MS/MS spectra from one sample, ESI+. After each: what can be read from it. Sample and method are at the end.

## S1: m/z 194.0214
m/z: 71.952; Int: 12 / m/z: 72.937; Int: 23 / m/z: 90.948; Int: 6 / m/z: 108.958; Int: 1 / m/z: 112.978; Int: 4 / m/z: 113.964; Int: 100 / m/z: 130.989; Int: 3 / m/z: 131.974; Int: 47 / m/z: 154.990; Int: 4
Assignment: Likely inorganic or metal-containing ion. RT 2.0 min.

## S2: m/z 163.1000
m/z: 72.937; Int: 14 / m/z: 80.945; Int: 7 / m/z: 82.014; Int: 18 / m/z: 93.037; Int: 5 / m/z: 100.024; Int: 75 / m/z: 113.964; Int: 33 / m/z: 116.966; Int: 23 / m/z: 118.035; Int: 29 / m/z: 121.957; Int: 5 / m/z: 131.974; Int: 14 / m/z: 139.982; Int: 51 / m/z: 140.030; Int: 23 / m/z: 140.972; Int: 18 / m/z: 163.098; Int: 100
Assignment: Not annotated. RT 2.1 min.

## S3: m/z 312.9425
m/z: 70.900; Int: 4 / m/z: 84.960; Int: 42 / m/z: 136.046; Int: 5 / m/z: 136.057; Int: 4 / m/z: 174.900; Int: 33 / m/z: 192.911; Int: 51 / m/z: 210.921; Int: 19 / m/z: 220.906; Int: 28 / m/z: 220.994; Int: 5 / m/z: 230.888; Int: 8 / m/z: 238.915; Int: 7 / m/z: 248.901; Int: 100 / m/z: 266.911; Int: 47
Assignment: Likely inorganic or metal-containing ion. RT 2.2 min.

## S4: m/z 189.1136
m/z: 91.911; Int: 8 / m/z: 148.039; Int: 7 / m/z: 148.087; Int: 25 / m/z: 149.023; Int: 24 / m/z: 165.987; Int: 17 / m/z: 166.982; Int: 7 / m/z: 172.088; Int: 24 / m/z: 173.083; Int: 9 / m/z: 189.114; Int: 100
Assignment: The ion is C10H13N4+. RT 2.3 min.

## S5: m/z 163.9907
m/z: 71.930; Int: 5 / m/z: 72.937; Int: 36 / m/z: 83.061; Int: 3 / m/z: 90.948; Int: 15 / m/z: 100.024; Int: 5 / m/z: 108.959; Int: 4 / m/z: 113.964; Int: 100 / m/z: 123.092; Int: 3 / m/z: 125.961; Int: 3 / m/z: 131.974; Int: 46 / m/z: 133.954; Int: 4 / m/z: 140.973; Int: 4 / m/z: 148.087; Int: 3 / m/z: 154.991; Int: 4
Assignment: Likely inorganic or metal-containing ion. RT 2.4 min.

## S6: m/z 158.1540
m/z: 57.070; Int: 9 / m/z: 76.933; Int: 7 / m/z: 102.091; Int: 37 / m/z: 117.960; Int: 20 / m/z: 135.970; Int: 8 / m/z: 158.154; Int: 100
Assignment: C9H20NO+; most likely C9H19NO as [M+H]+. No structure assigned. RT 2.8 min.
Annotated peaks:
m/z 57.070 C4H9+ (loss of C5H11NO)
m/z 102.091 C5H12NO+ (loss of C4H8)
m/z 158.154 C9H20NO+ precursor
Possible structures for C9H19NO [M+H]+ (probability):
N,N-dibutylformamide, CCCCN(C=O)CCCC: 42%
N-tert-butyl-2,2-dimethylpropanamide, CC(C)(C)NC(=O)C(C)(C)C: 6%
something else: 52%

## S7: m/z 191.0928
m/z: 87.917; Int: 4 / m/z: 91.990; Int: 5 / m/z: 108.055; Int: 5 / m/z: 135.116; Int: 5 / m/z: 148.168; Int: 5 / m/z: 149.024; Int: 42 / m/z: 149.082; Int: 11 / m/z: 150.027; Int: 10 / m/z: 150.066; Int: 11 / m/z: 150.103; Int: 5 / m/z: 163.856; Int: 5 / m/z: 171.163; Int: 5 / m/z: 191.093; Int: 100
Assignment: Tentative composition C9H11N4O+. This scan alone may not settle the call. RT 2.8 min.

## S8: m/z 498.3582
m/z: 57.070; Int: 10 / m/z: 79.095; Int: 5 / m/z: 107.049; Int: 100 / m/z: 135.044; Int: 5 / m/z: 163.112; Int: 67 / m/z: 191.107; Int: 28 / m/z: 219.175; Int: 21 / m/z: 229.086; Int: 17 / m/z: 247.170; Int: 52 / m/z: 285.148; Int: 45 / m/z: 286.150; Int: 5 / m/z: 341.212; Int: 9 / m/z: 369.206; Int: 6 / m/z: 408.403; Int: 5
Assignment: C31H48NO4+; most likely C31H44O4 as [M+NH4]+. No structure assigned. RT 2.8 min.
Annotated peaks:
m/z 57.070 C4H9+
m/z 107.049 C7H7O+
m/z 135.044 C8H7O2+
m/z 163.112 C11H15O+
m/z 191.107 C12H15O2+
m/z 219.175 C15H23O+
m/z 229.086 C14H13O3+
m/z 247.170 C16H23O2+
m/z 285.148 C18H21O3+
m/z 341.212 C22H29O3+ (loss of C9H19NO)
m/z 369.206 C23H29O4+ (loss of C8H19N)

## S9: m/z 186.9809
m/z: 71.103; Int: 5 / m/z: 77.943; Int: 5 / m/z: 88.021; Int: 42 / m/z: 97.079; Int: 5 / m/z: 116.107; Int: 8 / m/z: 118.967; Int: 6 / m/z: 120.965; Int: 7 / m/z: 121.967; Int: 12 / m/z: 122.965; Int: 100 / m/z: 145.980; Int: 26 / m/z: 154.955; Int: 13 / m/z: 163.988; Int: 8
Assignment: Losses from the precursor: CH4O to 154.955, CH2O2 + H2O to 122.965. RT 3.7 min.

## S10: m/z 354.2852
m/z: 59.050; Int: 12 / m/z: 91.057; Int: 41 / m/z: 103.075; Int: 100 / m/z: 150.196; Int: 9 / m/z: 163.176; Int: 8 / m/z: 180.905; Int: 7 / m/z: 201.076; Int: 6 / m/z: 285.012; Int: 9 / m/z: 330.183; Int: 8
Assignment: No annotation. RT 4.4 min.

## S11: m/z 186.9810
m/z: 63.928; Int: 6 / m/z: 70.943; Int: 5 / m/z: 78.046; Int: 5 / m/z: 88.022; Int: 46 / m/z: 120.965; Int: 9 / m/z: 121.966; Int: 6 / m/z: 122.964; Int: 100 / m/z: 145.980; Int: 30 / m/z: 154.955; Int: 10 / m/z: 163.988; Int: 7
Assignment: Losses from the precursor: CH4O to 154.955, CH2O2 + H2O to 122.964. RT 4.7 min.

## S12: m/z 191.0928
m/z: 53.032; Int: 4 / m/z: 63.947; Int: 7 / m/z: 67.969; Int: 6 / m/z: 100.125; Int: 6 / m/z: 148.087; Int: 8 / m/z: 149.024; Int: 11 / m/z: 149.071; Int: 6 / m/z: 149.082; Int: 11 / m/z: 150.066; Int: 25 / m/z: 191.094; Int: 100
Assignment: Tentative composition C9H11N4O+. RT 4.9 min.
Annotated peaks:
m/z 148.087 C8H10N3+ (loss of HNCO)
m/z 149.071 C8H9N2O+ (loss of CH2N2)
m/z 149.082 C7H9N4+ (loss of C2H2O)
m/z 150.066 C7H8N3O+ (loss of C2H3N)
m/z 191.094 C9H11N4O+ precursor

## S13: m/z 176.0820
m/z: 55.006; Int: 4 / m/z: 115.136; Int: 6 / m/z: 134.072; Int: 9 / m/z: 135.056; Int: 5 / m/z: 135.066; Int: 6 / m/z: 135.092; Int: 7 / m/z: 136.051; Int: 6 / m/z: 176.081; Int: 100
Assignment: The ion is C9H10N3O+. This scan alone may not settle the call. RT 5.1 min.
Annotated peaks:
m/z 134.072 C7H8N3+ (loss of C2H2O)
m/z 135.056 C7H7N2O+ (loss of C2H3N)
m/z 136.051 C6H6N3O+ (loss of C3H4)
m/z 176.081 C9H10N3O+ precursor

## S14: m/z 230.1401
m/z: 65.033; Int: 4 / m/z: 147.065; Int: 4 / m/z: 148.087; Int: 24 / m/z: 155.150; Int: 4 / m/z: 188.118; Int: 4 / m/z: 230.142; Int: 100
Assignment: Unassigned. RT 5.2 min.

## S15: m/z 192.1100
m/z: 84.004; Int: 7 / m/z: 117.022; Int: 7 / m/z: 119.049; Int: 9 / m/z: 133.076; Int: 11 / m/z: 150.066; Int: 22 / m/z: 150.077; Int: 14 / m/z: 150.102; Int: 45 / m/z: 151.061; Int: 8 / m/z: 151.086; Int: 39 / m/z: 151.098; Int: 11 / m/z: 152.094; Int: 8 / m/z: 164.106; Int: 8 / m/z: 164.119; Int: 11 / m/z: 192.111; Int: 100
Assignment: No annotation. RT 5.2 min.

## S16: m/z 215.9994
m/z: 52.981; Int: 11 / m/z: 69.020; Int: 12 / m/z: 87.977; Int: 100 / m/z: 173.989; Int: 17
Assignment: Likely inorganic or metal-containing ion. RT 5.6 min.

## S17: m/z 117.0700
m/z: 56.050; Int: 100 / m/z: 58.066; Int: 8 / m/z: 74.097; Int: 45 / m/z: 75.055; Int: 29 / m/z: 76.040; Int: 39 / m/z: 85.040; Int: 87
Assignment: Unassigned. RT 5.7 min.

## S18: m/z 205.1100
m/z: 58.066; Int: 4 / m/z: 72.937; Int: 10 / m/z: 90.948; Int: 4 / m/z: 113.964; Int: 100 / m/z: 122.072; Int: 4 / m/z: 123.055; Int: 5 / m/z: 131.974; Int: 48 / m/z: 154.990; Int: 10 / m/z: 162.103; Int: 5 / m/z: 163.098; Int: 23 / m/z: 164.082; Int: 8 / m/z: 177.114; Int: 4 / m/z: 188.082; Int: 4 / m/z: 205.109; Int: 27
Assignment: Not annotated. RT 5.7 min.

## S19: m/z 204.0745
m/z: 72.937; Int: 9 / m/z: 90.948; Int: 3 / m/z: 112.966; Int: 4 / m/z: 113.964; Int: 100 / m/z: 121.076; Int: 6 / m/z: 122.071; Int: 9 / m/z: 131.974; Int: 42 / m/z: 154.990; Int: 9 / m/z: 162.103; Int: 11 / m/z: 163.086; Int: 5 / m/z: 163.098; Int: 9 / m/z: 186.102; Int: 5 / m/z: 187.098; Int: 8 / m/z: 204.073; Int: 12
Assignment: Not annotated. RT 5.8 min.

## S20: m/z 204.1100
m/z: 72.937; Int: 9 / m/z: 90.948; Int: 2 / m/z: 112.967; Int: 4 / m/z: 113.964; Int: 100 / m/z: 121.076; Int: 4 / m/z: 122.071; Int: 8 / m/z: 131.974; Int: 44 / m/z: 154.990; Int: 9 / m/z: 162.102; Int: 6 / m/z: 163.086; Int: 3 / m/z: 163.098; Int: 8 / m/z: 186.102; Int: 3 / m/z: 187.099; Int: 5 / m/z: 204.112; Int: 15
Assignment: No confident match or formula. RT 5.8 min.

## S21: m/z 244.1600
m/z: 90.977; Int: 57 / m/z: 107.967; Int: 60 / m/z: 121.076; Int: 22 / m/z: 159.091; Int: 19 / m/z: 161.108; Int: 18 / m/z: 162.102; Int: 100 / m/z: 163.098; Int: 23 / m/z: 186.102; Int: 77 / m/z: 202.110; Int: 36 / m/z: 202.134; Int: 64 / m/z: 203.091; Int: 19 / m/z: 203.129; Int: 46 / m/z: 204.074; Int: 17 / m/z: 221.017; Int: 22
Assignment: Unknown. RT 5.8 min.

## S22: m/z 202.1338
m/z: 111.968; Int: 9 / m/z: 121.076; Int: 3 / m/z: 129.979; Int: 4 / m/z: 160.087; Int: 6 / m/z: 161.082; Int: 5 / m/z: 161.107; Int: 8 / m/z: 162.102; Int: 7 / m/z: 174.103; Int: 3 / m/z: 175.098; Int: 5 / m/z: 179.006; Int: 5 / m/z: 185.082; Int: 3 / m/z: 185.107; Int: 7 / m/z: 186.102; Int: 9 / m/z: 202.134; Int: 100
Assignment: Tentative composition C12H16N3+. RT 5.8 min.
Annotated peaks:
m/z 121.076 C7H9N2+ (loss of C5H7N)
m/z 160.087 C9H10N3+ (loss of C3H6)
m/z 161.107 C10H13N2+ (loss of C2H3N)
m/z 162.102 C9H12N3+ (loss of C3H4)
m/z 174.103 C10H12N3+ (loss of C2H4)
m/z 185.107 C12H13N2+ (loss of NH3)
m/z 186.102 C11H12N3+ (loss of CH4)
m/z 202.134 C12H16N3+ precursor

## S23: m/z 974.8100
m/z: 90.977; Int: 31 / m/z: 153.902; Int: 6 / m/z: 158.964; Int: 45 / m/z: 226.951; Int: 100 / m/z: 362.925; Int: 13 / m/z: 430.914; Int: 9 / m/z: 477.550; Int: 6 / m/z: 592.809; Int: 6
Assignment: Reads as salt cluster ion (C14H10O24F6Na13+). RT 5.9 min.

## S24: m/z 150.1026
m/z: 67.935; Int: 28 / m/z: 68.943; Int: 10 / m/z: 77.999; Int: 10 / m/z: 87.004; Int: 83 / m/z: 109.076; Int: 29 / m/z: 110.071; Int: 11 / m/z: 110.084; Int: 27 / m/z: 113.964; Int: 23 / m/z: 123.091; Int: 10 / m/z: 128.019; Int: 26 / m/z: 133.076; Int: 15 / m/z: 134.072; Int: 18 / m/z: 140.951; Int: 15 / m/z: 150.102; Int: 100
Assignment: Tentative composition C8H12N3+. Another ion of the same compound would help confirm this. RT 6.1 min.

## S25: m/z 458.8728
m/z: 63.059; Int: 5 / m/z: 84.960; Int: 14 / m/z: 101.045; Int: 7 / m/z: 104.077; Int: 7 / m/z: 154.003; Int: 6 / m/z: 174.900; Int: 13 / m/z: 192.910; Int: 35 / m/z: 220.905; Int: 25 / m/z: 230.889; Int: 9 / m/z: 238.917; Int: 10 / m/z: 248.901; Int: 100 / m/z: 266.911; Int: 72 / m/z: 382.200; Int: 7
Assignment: Likely inorganic or metal-containing ion. RT 6.3 min.

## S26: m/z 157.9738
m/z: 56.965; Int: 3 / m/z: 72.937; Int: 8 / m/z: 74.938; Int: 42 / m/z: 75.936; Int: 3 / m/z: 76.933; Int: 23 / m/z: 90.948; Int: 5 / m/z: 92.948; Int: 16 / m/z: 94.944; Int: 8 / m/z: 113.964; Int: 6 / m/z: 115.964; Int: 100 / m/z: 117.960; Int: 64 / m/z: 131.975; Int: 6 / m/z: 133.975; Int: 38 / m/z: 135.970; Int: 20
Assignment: Likely inorganic or metal-containing ion. RT 6.4 min.

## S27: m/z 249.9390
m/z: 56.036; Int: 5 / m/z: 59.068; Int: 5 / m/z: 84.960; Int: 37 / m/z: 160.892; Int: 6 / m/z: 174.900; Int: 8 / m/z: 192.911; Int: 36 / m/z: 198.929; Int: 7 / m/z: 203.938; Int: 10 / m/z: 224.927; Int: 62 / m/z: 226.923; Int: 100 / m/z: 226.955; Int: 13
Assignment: Likely inorganic or metal-containing ion. RT 6.4 min.

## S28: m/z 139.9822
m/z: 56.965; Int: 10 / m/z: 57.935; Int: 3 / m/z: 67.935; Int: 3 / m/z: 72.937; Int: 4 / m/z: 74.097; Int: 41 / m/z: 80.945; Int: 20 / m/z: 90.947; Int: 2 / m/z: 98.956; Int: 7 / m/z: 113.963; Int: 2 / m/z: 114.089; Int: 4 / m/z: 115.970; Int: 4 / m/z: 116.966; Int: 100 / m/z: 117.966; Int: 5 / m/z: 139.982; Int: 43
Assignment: Likely inorganic or metal-containing ion. RT 7.3 min.

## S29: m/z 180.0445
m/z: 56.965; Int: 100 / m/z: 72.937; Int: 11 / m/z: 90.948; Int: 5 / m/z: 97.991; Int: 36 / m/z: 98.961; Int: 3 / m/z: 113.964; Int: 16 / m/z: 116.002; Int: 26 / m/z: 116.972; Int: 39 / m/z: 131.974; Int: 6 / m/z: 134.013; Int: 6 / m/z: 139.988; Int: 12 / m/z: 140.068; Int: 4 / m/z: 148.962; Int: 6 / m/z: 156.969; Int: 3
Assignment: Reads as calcium adduct ion (CaC6H10N3O+). RT 10.1 min.

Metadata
Instrument: Q Exactive
Method: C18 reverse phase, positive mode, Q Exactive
Run type: blank
Title: ONR Primary - Stool
Keywords: sleep, GNPS, ONR, Stool, Metabolomics
